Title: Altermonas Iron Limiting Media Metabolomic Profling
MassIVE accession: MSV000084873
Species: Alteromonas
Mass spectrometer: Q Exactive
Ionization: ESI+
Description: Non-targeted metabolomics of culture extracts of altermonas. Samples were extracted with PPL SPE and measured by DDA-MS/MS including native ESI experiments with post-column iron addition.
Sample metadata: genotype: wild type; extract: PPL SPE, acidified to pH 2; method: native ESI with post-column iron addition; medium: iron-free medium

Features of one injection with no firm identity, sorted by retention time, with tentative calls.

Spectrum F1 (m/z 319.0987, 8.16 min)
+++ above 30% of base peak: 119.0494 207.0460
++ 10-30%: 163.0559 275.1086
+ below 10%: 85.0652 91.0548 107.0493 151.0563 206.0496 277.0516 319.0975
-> Precursor loses CO2 to 275.1086. Small ions: 91.0548 C7H7+, 85.0652 C5H9O+.

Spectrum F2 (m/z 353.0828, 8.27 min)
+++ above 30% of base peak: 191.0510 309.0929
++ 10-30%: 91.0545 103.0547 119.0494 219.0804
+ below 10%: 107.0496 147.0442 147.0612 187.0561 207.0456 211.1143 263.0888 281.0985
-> Formula candidates: C20H14FO5+ 0.17. Precursor loses CO2 to 309.0929. Small ions: 107.0496 C7H7O+, 103.0547 C8H7+, 91.0545 C7H7+.

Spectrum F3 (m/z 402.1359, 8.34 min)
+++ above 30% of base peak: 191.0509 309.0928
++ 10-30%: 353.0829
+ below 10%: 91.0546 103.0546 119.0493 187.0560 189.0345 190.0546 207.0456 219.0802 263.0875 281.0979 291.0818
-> Small ions: 103.0546 C8H7+, 91.0546 C7H7+.
